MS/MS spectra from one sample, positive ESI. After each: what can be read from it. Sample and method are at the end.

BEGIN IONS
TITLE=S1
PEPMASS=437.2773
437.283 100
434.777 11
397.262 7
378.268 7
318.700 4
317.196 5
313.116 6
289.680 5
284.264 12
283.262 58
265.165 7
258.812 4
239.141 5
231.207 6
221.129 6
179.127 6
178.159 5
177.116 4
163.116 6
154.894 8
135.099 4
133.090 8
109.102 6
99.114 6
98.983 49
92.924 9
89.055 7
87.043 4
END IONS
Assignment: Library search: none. Formula: undetermined. By mass alone: 109.102 C8H13+, 87.043 C4H7O2+. RT 7.4 min.

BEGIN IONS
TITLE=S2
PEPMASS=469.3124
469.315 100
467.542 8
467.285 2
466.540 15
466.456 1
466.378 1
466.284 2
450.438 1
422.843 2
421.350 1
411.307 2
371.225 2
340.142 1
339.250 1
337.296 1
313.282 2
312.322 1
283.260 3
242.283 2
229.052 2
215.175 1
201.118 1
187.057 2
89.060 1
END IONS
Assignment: Best ion formula, uncertain: C24H46NaO7+. Another ion of the same compound would help confirm this. RT 7.5 min.

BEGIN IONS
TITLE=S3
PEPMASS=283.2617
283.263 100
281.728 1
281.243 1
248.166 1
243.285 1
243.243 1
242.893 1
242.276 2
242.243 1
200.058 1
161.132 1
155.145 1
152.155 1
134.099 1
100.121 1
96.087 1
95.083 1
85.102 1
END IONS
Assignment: Best ion formula, uncertain: C18H35O2+. This scan alone may not settle the call. RT 7.5 min.

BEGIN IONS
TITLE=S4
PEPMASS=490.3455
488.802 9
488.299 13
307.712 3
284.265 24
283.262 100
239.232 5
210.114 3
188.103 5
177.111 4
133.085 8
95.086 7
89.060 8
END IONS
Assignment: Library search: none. Formula: undetermined. By mass alone: 95.086 C7H11+, 89.060 C4H9O2+. RT 7.3 min.

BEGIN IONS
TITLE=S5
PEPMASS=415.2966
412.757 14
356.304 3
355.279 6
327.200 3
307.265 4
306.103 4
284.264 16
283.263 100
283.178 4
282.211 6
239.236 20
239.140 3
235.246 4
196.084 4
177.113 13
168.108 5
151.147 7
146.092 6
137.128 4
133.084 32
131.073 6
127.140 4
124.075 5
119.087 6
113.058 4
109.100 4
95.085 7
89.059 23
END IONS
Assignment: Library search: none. Formula: undetermined. By mass alone: 95.085 C7H11+, 89.059 C4H9O2+. RT 7.4 min.

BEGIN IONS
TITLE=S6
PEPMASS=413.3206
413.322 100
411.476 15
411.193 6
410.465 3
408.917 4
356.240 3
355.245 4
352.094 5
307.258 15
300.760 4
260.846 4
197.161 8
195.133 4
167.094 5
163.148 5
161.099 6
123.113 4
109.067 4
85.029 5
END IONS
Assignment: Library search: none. Formula: undetermined. By mass alone: 163.148 C12H19+, 85.029 C4H5O2+. RT 7.3 min.

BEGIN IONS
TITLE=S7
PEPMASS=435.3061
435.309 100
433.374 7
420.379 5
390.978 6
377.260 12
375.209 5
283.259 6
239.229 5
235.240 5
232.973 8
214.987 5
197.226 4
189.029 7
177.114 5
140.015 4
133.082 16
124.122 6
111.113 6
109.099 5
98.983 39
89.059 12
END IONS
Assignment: Best ion formula, uncertain: C24H44NaO5+. Another ion of the same compound would help confirm this. RT 7.3 min.

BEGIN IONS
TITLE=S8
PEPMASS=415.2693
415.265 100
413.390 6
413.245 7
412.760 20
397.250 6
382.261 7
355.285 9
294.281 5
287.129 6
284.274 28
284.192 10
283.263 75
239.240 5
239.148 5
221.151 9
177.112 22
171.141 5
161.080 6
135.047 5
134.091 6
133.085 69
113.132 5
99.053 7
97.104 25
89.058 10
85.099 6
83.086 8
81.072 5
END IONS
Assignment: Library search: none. Formula: undetermined. By mass alone: 113.132 C8H17+, 83.086 C6H11+. RT 7.4 min.

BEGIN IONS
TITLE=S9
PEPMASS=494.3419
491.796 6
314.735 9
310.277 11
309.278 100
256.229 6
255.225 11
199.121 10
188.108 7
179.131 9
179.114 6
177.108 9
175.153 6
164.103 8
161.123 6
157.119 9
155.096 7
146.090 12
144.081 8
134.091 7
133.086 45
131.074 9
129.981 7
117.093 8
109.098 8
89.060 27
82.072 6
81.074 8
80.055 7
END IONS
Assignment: Best ion formula, uncertain: C26H49NNaO6+. This scan alone may not settle the call. (p = 0.76). RT 7.4 min.
Annotated peaks: 144.081 C10H10N+ | 164.103 C8H15NNaO+ | 309.278 C20H37O2+ loss of C6H12NNaO4

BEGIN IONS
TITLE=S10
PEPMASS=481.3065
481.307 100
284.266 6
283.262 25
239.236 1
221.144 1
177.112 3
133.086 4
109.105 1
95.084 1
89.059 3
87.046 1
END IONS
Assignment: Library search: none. Formula: undetermined. By mass alone: 133.086 C6H13O3+, 89.059 C4H9O2+. RT 7.3 min.

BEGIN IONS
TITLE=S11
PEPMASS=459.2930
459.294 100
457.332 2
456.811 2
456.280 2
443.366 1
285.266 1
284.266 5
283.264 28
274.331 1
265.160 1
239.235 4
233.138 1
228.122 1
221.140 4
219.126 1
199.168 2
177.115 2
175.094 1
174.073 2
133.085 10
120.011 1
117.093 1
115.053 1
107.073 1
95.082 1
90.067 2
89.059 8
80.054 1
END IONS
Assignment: Best ion formula, uncertain: C24H43O8+. This scan alone may not settle the call. (p = 0.64). RT 7.4 min.
Annotated peaks: 89.059 C4H9O2+ | 133.085 C6H13O3+ | 199.168 C12H23O2+ | 239.235 C16H31O+ | 283.264 C18H35O2+ loss of C6H8O6 | 459.294 C24H43O8+ (precursor)

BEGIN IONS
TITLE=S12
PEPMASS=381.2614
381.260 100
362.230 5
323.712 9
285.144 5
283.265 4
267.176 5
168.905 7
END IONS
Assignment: Best ion formula, uncertain: C20H38NaO5+. Another ion of the same compound would help confirm this. RT 7.5 min.

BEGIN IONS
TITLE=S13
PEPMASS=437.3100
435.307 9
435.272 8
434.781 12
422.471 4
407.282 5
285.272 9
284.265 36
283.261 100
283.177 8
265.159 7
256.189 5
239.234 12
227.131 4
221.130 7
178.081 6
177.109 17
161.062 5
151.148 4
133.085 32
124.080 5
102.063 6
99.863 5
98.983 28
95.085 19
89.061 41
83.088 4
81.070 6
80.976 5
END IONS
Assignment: Best ion formula, uncertain: C22H45O8+. This scan alone may not settle the call. (p = 0.70). RT 7.4 min.
Annotated peaks: 81.070 C6H9+ | 95.085 C7H11+ | 133.085 C6H13O3+ | 151.148 C11H19+ | 283.261 C18H35O2+ loss of C4H10O6

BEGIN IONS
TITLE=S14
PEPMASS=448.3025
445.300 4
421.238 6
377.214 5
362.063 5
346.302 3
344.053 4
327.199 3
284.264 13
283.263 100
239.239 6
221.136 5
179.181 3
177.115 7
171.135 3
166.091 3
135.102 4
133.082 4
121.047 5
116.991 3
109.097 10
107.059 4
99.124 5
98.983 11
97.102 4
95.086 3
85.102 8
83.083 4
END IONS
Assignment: Best ion formula, uncertain: C26H42NO5+. This scan alone may not settle the call. (p = 0.87). RT 7.4 min.
Annotated peaks: 85.102 C6H13+ | 283.263 C18H35O2+ loss of C8H7NO3

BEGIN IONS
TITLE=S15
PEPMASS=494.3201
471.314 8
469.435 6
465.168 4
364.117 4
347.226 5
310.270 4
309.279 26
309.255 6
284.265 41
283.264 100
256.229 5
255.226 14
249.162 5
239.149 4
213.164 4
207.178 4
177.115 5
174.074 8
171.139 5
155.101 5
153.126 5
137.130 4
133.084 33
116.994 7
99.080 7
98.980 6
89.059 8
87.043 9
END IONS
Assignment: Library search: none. Formula: undetermined. By mass alone: 89.059 C4H9O2+, 87.043 C4H7O2+. RT 7.4 min.

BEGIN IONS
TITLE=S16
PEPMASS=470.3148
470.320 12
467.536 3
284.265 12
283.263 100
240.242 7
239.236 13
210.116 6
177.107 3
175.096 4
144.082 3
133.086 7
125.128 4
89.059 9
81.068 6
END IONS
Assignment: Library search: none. Formula: undetermined. By mass alone: 133.086 C6H13O3+, 89.059 C4H9O2+. RT 7.3 min.

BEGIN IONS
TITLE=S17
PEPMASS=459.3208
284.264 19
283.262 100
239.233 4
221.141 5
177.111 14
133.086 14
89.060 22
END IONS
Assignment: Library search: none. Formula: undetermined. By mass alone: 133.086 C6H13O3+, 89.060 C4H9O2+. RT 7.3 min.

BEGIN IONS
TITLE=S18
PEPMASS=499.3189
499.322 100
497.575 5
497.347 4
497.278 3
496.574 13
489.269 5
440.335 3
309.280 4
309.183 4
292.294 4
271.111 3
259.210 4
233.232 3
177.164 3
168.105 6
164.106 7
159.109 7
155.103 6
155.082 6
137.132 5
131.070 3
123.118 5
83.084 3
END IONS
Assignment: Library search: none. Formula: undetermined. By mass alone: 137.132 C10H17+, 123.118 C9H15+. RT 7.4 min.

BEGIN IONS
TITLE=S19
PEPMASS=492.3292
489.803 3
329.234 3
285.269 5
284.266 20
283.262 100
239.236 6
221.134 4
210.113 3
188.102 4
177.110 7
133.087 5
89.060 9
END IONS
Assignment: Best ion formula, uncertain: C28H46NO6+. This scan alone may not settle the call. (p = 0.76). RT 7.3 min.
Annotated peaks: 239.236 C16H31O+ | 283.262 C18H35O2+

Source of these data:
Organism: Homo sapiens
Acquired on: maXis impact HD
Preparation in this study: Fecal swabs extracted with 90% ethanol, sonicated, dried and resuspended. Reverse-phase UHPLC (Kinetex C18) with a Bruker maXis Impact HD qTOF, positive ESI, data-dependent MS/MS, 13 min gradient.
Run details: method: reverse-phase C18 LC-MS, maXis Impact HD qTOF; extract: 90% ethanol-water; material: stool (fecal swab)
Data set: American Gut Phase 1 - Metabolomics
